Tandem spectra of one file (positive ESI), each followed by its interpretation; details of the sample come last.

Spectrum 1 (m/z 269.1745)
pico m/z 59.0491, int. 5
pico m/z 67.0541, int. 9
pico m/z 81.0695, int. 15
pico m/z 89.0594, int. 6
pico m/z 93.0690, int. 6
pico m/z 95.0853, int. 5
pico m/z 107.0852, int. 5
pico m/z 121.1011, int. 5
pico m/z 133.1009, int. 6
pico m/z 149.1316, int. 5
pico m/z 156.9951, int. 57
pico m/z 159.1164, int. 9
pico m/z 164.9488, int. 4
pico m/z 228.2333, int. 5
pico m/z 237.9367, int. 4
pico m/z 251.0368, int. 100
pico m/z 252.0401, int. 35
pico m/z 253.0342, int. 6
Ion formula probably C15H25O4+. A better scan would help confirm this. Some main peaks are unassigned, so the spectrum may be mixed. Eluted at 585 s.

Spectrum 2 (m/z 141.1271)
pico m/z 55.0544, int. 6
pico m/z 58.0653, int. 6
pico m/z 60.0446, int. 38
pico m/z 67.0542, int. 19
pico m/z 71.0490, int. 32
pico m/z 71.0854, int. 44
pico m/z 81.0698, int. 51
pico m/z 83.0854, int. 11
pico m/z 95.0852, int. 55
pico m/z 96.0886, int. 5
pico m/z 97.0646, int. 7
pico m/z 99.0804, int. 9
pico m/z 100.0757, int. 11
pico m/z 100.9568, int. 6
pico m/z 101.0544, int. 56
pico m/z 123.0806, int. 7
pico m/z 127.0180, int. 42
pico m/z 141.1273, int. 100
C9H17O+; most likely C9H16O as [M+H]+. No structure assigned. Eluted at 586 s.
Peak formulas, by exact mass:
m/z 141.1273 precursor
m/z 99.0804 C6H11O+
m/z 97.0646 C6H9O+
m/z 95.0852 C7H11+
m/z 83.0854 C6H11+
m/z 81.0698 C6H9+
m/z 71.0854 C5H11+
m/z 71.0490 C4H7O+
m/z 67.0542 C5H7+
m/z 55.0544 C4H7+

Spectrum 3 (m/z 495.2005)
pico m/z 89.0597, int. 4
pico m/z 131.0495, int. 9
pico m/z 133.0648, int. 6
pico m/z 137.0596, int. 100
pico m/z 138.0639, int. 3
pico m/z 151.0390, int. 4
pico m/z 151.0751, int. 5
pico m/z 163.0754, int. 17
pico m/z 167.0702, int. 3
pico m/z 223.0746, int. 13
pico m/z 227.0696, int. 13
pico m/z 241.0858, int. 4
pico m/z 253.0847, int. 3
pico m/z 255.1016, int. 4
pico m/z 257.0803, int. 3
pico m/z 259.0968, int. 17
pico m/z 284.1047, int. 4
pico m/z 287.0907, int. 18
Ion formula probably C28H31O8+. Eluted at 586 s.
Peak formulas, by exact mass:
m/z 287.0907 C16H15O5+
m/z 259.0968 C15H15O4+
m/z 227.0696 C14H11O3+
m/z 223.0746 C15H11O2+
m/z 163.0754 C10H11O2+
m/z 151.0751 C9H11O2+
m/z 137.0596 C8H9O2+
m/z 133.0648 C9H9O+
m/z 131.0495 C9H7O+

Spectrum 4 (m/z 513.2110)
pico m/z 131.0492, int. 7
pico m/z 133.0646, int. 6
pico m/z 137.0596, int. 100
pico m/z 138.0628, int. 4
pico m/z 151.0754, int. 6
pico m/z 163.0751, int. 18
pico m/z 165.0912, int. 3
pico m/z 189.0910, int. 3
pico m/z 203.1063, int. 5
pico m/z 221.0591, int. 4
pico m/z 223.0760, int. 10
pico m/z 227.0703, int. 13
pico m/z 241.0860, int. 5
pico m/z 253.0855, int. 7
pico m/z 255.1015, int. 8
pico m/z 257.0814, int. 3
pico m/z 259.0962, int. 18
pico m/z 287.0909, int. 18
C28H33O9+; most likely C28H32O9 as [M+H]+. No structure assigned. Eluted at 586 s.
Peak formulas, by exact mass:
m/z 287.0909 C16H15O5+
m/z 259.0962 C15H15O4+
m/z 255.1015 C16H15O3+
m/z 253.0855 C16H13O3+
m/z 241.0860 C15H13O3+
m/z 227.0703 C14H11O3+
m/z 223.0760 C15H11O2+
m/z 203.1063 C13H15O2+
m/z 163.0751 C10H11O2+
m/z 151.0754 C9H11O2+
m/z 137.0596 C8H9O2+
m/z 133.0646 C9H9O+
m/z 131.0492 C9H7O+

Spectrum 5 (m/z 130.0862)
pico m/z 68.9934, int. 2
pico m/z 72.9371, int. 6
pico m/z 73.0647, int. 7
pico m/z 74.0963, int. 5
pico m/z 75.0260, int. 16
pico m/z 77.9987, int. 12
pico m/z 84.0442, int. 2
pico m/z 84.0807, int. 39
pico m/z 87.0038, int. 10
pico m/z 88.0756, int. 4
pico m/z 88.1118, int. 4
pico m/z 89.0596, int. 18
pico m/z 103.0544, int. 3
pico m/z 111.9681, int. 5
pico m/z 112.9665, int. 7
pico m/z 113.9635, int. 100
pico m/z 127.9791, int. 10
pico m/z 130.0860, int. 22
C6H12NO2+; most likely C6H11NO2 as [M+H]+. No structure assigned. Some main peaks are unassigned, so the spectrum may be mixed. Eluted at 587 s.

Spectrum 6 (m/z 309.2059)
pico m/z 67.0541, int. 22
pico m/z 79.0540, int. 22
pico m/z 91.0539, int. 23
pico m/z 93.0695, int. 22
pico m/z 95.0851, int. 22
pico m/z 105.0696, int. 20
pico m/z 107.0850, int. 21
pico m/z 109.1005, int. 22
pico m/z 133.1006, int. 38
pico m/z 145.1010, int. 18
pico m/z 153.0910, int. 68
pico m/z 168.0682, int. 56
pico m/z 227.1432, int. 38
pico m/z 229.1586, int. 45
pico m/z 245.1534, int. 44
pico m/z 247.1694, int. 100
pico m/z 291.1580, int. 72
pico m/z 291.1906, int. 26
C18H29O4+; most likely C18H28O4 as [M+H]+. No structure assigned. Eluted at 588 s.
Peak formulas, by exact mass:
m/z 247.1694 C16H23O2+
m/z 245.1534 C16H21O2+
m/z 229.1586 C16H21O+
m/z 227.1432 C16H19O+
m/z 153.0910 C9H13O2+
m/z 145.1010 C11H13+
m/z 133.1006 C10H13+
m/z 109.1005 C8H13+
m/z 107.0850 C8H11+
m/z 105.0696 C8H9+
m/z 95.0851 C7H11+
m/z 93.0695 C7H9+
m/z 91.0539 C7H7+
m/z 79.0540 C6H7+
m/z 67.0541 C5H7+

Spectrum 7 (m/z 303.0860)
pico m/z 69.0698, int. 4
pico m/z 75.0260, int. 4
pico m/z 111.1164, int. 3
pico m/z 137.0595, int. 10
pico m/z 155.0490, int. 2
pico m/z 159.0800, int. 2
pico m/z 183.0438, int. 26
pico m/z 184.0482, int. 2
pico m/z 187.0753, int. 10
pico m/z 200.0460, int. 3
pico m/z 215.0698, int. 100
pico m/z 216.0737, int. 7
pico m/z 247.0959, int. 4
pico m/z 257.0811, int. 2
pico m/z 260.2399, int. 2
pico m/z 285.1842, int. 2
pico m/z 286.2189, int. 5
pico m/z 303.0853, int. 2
Tentatively COc1cc(C=O)cc(-c2cc(C=O)cc(OC)c2O)c1O (C16H14O6, [M+H]+). Eluted at 588 s.
Peak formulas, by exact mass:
m/z 303.0853 precursor
m/z 215.0698 C13H11O3+
m/z 187.0753 C12H11O2+
m/z 183.0438 C12H7O2+
m/z 137.0595 C8H9O2+
m/z 69.0698 C5H9+
Chance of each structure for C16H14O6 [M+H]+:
COc1cc(C=O)cc(-c2cc(C=O)cc(OC)c2O)c1O, p=0.70
not listed, p=0.30

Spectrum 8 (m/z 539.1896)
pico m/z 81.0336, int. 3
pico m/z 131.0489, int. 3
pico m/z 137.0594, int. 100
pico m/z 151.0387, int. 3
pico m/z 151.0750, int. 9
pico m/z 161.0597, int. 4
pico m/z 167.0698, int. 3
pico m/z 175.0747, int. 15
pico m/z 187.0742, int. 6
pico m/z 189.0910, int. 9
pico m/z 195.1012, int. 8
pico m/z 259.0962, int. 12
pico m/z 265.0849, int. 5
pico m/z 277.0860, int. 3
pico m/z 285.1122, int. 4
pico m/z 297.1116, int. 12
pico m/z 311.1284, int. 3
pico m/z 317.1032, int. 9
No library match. Formula candidates: C29H31O10+ (score 0.50, explains 100%). If right, neutral C29H30O10, [M+H]+. If C29H31O10+: assigned ions: 317.1032 C17H17O6+, 297.1116 C18H17O4+, 285.1122 C17H17O4+, 265.0849 C17H13O3+, 259.0962 C15H15O4+, 195.1012 C11H15O3+, 189.0910 C12H13O2+, 187.0742 C12H11O2+, 175.0747 C11H11O2+, 151.0750 C9H11O2+, 137.0594 C8H9O2+. Eluted at 590 s.

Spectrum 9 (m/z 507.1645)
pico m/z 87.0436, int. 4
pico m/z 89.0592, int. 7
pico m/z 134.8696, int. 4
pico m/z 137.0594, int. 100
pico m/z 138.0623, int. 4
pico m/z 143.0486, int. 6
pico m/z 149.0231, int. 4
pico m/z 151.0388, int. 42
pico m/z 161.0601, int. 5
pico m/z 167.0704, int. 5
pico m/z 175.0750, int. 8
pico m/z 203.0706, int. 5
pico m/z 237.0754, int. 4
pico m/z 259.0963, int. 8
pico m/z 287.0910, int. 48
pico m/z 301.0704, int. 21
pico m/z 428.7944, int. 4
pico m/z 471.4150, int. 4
Ion formula probably C28H27O9+. Eluted at 590 s.
Peak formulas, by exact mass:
m/z 301.0704 C16H13O6+
m/z 287.0910 C16H15O5+
m/z 259.0963 C15H15O4+
m/z 203.0706 C12H11O3+
m/z 175.0750 C11H11O2+
m/z 167.0704 C9H11O3+
m/z 161.0601 C10H9O2+
m/z 151.0388 C8H7O3+
m/z 149.0231 C8H5O3+
m/z 143.0486 C10H7O+
m/z 137.0594 C8H9O2+
m/z 89.0592 C4H9O2+
m/z 87.0436 C4H7O2+

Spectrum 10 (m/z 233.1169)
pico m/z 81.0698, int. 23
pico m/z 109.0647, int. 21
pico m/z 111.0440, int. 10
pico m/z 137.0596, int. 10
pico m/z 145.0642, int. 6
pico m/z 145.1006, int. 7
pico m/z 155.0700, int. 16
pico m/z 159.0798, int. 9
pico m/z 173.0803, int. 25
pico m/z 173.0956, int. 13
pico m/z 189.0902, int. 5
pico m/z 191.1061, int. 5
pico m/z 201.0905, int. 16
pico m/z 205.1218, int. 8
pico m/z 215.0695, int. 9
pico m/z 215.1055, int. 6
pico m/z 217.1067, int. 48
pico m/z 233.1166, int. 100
The ion is C14H17O3+. Eluted at 591 s.
Peak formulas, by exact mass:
m/z 233.1166 precursor
m/z 215.1055 C14H15O2+
m/z 205.1218 C13H17O2+
m/z 201.0905 C13H13O2+
m/z 191.1061 C12H15O2+
m/z 189.0902 C12H13O2+
m/z 173.0956 C12H13O+
m/z 159.0798 C11H11O+
m/z 155.0700 C8H11O3+
m/z 145.1006 C11H13+
m/z 145.0642 C10H9O+
m/z 137.0596 C8H9O2+
m/z 111.0440 C6H7O2+
m/z 109.0647 C7H9O+
m/z 81.0698 C6H9+

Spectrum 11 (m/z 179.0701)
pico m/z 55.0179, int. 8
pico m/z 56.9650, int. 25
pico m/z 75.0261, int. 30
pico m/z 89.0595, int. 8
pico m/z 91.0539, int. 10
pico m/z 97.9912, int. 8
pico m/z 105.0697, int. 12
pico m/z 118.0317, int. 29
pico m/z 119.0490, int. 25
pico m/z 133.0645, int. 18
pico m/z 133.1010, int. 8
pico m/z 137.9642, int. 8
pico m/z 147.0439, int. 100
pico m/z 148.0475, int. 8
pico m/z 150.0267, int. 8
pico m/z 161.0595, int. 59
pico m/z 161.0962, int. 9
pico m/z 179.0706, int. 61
[M+H]+ of C10H10O3; a weak lead is Coniferyl aldehyde, COc1cc(C=CC=O)ccc1O or something close to it. Eluted at 593 s.
Peak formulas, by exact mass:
m/z 179.0706 precursor
m/z 161.0595 C10H9O2+
m/z 147.0439 C9H7O2+
m/z 133.0645 C9H9O+
m/z 119.0490 C8H7O+
m/z 105.0697 C8H9+
m/z 91.0539 C7H7+
m/z 55.0179 C3H3O+
Chance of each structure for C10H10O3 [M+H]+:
Coniferyl aldehyde, COc1cc(C=CC=O)ccc1O, p=0.26
3-(3-hydroxy-4-methoxyphenyl)prop-2-enal, COc1ccc(C=CC=O)cc1O, p=0.16
Methyl 4-hydroxycinnamate, COC(=O)C=Cc1ccc(O)cc1, p=0.10
not listed, p=0.48

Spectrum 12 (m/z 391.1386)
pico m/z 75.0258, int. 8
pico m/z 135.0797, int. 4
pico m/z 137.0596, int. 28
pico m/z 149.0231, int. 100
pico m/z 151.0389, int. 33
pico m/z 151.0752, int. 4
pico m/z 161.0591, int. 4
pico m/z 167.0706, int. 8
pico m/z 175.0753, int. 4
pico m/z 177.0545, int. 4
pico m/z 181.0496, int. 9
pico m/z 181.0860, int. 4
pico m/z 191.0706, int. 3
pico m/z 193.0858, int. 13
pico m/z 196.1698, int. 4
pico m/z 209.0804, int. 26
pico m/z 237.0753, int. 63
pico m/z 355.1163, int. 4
C20H23O8+; most likely C20H22O8 as [M+H]+. No structure assigned. Eluted at 594 s.
Peak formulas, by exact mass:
m/z 237.0753 C12H13O5+
m/z 209.0804 C11H13O4+
m/z 193.0858 C11H13O3+
m/z 181.0860 C10H13O3+
m/z 181.0496 C9H9O4+
m/z 177.0545 C10H9O3+
m/z 167.0706 C9H11O3+
m/z 151.0389 C8H7O3+
m/z 149.0231 C8H5O3+
m/z 137.0596 C8H9O2+
m/z 135.0797 C9H11O+

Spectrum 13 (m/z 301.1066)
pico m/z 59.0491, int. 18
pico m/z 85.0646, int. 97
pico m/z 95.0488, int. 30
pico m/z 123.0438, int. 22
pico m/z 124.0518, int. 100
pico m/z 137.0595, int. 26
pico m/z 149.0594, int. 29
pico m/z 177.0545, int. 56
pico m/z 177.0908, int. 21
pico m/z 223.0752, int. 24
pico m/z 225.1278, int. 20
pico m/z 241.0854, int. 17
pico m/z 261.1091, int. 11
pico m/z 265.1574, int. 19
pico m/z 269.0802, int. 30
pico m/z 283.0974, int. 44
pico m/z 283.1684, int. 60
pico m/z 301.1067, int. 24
Ion formula probably C17H17O5+. A better scan would help confirm this. Eluted at 597 s.
Peak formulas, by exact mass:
m/z 301.1067 precursor
m/z 283.0974 C17H15O4+
m/z 269.0802 C16H13O4+
m/z 241.0854 C15H13O3+
m/z 223.0752 C15H11O2+
m/z 177.0908 C11H13O2+
m/z 177.0545 C10H9O3+
m/z 149.0594 C9H9O2+
m/z 137.0595 C8H9O2+
m/z 124.0518 C7H8O2+•
m/z 123.0438 C7H7O2+
m/z 95.0488 C6H7O+
m/z 85.0646 C5H9O+
m/z 59.0491 C3H7O+
Chance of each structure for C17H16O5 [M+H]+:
COc1ccc(O)c(C(=O)C=Cc2ccc(O)c(OC)c2)c1, p=0.11
not listed, p=0.89

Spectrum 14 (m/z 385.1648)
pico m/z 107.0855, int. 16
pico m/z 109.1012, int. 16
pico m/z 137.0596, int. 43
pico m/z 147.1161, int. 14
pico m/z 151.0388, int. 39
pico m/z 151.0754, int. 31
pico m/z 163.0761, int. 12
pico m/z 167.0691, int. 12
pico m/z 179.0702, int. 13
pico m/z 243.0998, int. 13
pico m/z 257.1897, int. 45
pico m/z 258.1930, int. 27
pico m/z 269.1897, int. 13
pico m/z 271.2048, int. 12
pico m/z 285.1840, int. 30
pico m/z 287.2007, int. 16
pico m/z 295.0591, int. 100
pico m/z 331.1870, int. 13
Ion formula probably C22H25O6+. This ion alone may not settle the call. Eluted at 597 s.
Peak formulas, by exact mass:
m/z 285.1840 C19H25O2+
m/z 269.1897 C19H25O+
m/z 179.0702 C10H11O3+
m/z 167.0691 C9H11O3+
m/z 163.0761 C10H11O2+
m/z 151.0754 C9H11O2+
m/z 151.0388 C8H7O3+
m/z 147.1161 C11H15+
m/z 137.0596 C8H9O2+
m/z 109.1012 C8H13+
m/z 107.0855 C8H11+

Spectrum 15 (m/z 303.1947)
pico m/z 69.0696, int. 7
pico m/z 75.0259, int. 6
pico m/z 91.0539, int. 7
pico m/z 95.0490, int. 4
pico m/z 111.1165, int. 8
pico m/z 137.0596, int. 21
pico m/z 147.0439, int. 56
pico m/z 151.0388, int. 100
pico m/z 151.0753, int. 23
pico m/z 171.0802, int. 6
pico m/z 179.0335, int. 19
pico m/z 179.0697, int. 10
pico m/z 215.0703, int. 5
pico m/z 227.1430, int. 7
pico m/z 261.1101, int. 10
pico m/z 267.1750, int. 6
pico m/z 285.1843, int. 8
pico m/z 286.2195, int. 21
C19H27O3+; most likely C19H26O3 as [M+H]+. No structure assigned. Eluted at 601 s.
Peak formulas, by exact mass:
m/z 285.1843 C19H25O2+
m/z 267.1750 C19H23O+
m/z 227.1430 C16H19O+
m/z 179.0697 C10H11O3+
m/z 171.0802 C12H11O+
m/z 151.0753 C9H11O2+
m/z 151.0388 C8H7O3+
m/z 147.0439 C9H7O2+
m/z 137.0596 C8H9O2+
m/z 111.1165 C8H15+
m/z 91.0539 C7H7+
m/z 69.0696 C5H9+

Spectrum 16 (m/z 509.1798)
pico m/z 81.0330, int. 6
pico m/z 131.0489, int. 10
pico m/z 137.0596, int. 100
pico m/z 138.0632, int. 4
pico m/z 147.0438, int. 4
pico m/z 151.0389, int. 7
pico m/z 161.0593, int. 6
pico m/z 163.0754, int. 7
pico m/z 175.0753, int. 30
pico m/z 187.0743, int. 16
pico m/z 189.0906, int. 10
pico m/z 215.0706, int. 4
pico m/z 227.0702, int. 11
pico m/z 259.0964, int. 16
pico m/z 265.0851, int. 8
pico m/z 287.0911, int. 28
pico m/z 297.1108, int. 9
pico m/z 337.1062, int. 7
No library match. Formula candidates: C28H29O9+ (score 0.64, explains 97%). If C28H29O9+: fragment formulas: 337.1062 C20H17O5+, 297.1108 C18H17O4+, 287.0911 C16H15O5+, 265.0851 C17H13O3+, 259.0964 C15H15O4+, 227.0702 C14H11O3+, 215.0706 C13H11O3+, 189.0906 C12H13O2+, 187.0743 C12H11O2+, 175.0753 C11H11O2+, 163.0754 C10H11O2+, 161.0593 C10H9O2+, 151.0389 C8H7O3+, 137.0596 C8H9O2+, 131.0489 C9H7O+, 81.0330 C5H5O+. Eluted at 601 s.

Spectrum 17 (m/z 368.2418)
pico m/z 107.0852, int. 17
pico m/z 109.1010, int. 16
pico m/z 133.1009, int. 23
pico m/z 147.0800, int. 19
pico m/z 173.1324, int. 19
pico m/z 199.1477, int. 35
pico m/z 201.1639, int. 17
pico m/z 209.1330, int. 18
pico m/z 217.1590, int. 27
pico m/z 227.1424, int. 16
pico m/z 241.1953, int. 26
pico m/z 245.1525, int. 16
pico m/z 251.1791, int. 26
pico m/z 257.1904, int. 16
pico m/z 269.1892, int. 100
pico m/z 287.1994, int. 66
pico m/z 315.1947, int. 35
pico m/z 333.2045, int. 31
C20H34NO5+; most likely C20H30O5 as [M+NH4]+. No structure assigned. Eluted at 602 s.
Peak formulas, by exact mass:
m/z 333.2045 C20H29O4+
m/z 315.1947 C20H27O3+
m/z 287.1994 C19H27O2+
m/z 269.1892 C19H25O+
m/z 257.1904 C18H25O+
m/z 251.1791 C19H23+
m/z 241.1953 C18H25+
m/z 217.1590 C15H21O+
m/z 201.1639 C15H21+
m/z 199.1477 C15H19+
m/z 173.1324 C13H17+
m/z 147.0800 C10H11O+
m/z 133.1009 C10H13+
m/z 109.1010 C8H13+
m/z 107.0852 C8H11+

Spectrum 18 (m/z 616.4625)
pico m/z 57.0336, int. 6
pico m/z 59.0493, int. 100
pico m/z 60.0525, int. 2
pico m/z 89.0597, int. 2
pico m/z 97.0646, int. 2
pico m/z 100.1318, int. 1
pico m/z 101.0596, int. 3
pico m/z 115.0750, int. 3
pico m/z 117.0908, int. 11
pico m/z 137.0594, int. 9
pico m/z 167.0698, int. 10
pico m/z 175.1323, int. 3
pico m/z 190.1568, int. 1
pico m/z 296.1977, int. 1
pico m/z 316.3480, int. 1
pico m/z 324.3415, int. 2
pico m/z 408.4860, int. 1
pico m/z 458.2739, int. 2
Likely PPG (10), CC(O)COC(C)COC(C)COC(C)COC(C)COC(C)COC(C)COC(C)COC(C)COC(C)CO (C30H62O11, [M+NH4]+). Class: Organooxygen compounds. Eluted at 605 s.
Peak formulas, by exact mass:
m/z 167.0698 C9H11O3+
m/z 137.0594 C8H9O2+
m/z 117.0908 C6H13O2+
m/z 59.0493 C3H7O+
m/z 57.0336 C3H5O+
Chance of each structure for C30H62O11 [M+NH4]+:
PPG (10), CC(O)COC(C)COC(C)COC(C)COC(C)COC(C)COC(C)COC(C)COC(C)COC(C)CO, p=0.78
CC(O)COC(C)COC(C)COC(C)COC(C)COCC(C)OCC(C)OCC(C)OCC(C)OCC(C)O, p=0.06
not listed, p=0.16

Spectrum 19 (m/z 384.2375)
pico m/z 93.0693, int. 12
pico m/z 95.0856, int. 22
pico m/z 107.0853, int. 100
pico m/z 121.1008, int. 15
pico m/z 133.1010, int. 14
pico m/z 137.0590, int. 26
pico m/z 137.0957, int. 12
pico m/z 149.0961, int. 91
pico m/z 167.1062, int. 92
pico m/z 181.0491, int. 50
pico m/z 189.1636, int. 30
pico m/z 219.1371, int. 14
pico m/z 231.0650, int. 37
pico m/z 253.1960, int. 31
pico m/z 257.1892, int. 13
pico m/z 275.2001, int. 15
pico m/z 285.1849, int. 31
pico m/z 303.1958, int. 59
C20H34NO6+; most likely C20H30O6 as [M+NH4]+. No structure assigned. Eluted at 608 s.
Peak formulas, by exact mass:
m/z 303.1958 C19H27O3+
m/z 285.1849 C19H25O2+
m/z 275.2001 C18H27O2+
m/z 257.1892 C18H25O+
m/z 253.1960 C19H25+
m/z 219.1371 C14H19O2+
m/z 189.1636 C14H21+
m/z 181.0491 C9H9O4+
m/z 167.1062 C10H15O2+
m/z 149.0961 C10H13O+
m/z 137.0957 C9H13O+
m/z 137.0590 C8H9O2+
m/z 133.1010 C10H13+
m/z 121.1008 C9H13+
m/z 107.0853 C8H11+
m/z 95.0856 C7H11+
m/z 93.0693 C7H9+

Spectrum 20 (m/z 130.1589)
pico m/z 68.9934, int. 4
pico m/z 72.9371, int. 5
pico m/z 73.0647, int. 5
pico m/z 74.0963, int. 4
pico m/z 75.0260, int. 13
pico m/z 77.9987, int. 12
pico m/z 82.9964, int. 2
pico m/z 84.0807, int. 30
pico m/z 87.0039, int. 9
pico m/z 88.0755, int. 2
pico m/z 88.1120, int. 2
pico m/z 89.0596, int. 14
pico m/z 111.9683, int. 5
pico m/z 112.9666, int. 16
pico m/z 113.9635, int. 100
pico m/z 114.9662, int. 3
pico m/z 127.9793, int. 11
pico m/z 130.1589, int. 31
Ion formula probably C8H20N+. Possibly formed in the source. Some main peaks are unassigned, so the spectrum may be mixed. Eluted at 608 s.

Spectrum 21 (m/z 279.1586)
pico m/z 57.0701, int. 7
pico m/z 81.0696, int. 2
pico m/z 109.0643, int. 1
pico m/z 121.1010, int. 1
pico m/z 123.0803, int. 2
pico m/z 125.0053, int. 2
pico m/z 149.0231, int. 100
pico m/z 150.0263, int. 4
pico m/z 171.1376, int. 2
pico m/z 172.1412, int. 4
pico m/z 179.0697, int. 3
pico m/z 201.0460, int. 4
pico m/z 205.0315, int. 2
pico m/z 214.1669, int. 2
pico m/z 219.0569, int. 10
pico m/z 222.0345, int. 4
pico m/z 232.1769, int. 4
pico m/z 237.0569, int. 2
Likely Dibutyl phthalate, CCCCOC(=O)c1ccccc1C(=O)OCCCC or a close isomer (C16H22O4, [M+H]+). Class: Benzene and substituted derivatives. Eluted at 610 s.
Peak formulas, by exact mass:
m/z 149.0231 C8H5O3+
m/z 57.0701 C4H9+
Chance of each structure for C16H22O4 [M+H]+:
Dibutyl phthalate, CCCCOC(=O)c1ccccc1C(=O)OCCCC, p=0.80
Diisobutyl phthalate, CC(C)COC(=O)c1ccccc1C(=O)OCC(C)C, p=0.06
not listed, p=0.14

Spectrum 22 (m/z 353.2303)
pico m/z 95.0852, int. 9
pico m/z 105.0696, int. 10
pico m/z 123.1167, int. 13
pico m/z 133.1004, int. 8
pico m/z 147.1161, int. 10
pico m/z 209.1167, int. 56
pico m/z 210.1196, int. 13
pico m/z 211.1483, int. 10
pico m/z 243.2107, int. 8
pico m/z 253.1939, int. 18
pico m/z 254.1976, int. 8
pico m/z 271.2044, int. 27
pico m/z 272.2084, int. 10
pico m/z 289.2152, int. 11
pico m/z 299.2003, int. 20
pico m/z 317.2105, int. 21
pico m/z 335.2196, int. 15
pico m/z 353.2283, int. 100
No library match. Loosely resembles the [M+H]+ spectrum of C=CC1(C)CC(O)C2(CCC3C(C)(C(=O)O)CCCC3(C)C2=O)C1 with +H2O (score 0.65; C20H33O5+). Formula candidates: C20H33O5+ (score 0.71, explains 82%). If C20H33O5+: fragments: 335.2196 C20H31O4+, 317.2105 C20H29O3+, 299.2003 C20H27O2+, 289.2152 C19H29O2+, 271.2044 C19H27O+, 253.1939 C19H25+, 243.2107 C18H27+, 209.1167 C12H17O3+, 147.1161 C11H15+, 133.1004 C10H13+, 123.1167 C9H15+, 105.0696 C8H9+, 95.0852 C7H11+. Neutral losses: H2O to 335.2196, CH2O2 + H2O to 289.2152. Eluted at 610 s.

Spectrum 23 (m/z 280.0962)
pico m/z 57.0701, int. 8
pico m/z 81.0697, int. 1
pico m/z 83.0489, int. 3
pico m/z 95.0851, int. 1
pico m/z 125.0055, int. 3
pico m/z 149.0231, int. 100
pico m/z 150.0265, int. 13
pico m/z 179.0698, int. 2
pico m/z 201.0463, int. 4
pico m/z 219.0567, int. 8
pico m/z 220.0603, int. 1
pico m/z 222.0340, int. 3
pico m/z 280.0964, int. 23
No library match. No confident formula. By mass alone: 57.0701 C4H9+. Eluted at 610 s.

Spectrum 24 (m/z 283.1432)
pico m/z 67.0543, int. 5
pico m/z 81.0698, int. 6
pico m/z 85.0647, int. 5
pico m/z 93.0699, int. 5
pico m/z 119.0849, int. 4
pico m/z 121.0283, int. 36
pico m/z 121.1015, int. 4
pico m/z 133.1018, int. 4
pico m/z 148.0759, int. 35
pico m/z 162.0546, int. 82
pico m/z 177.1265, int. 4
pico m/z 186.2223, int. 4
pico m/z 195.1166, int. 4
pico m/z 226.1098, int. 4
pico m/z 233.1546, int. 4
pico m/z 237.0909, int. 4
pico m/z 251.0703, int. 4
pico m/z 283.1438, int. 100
Tentatively N-[4-[4-(dimethylamino)benzoyl]phenyl]acetamide, CC(=O)Nc1ccc(C(=O)c2ccc(N(C)C)cc2)cc1 (C17H18N2O2, [M+H]+). Eluted at 610 s.
Peak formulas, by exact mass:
m/z 283.1438 precursor
m/z 237.0909 C16H13O2+
m/z 195.1166 C15H15+
m/z 162.0546 C9H8NO2+
m/z 148.0759 C9H10NO+
m/z 133.1018 C10H13+
m/z 121.1015 C9H13+
m/z 121.0283 C7H5O2+
m/z 119.0849 C9H11+
m/z 93.0699 C7H9+
m/z 85.0647 C5H9O+
m/z 81.0698 C6H9+
m/z 67.0543 C5H7+
Chance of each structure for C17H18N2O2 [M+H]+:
N-[4-[4-(dimethylamino)benzoyl]phenyl]acetamide, CC(=O)Nc1ccc(C(=O)c2ccc(N(C)C)cc2)cc1, p=0.52
not listed, p=0.48

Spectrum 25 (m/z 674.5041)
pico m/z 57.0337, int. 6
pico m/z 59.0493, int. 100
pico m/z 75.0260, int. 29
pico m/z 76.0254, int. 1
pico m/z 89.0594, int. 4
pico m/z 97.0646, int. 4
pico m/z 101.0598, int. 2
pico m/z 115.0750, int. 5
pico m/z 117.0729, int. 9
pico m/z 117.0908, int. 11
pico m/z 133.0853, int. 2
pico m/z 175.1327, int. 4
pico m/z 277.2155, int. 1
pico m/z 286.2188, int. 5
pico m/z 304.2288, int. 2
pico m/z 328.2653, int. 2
Likely PPG (11), CC(O)COC(C)COC(C)COC(C)COC(C)COC(C)COC(C)COC(C)COC(C)COC(C)COC(C)CO (C33H68O12, [M+NH4]+). Eluted at 612 s.
Peak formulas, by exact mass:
m/z 175.1327 C9H19O3+
m/z 117.0908 C6H13O2+
m/z 115.0750 C6H11O2+
m/z 89.0594 C4H9O2+
m/z 59.0493 C3H7O+
m/z 57.0337 C3H5O+
Chance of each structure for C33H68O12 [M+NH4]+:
PPG (11), CC(O)COC(C)COC(C)COC(C)COC(C)COC(C)COC(C)COC(C)COC(C)COC(C)COC(C)CO, p=0.84
not listed, p=0.16

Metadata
Listed for the study as a whole: Bacteria, Fungi
Instrument: Q Exactive Plus
Material: wood shavings extract
Method: reverse phase LC-MS/MS, Q Exactive Plus
Extract: 50% methanol soak
Title: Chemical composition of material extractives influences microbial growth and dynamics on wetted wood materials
Keywords: metabolomics, built environment, wood
Repository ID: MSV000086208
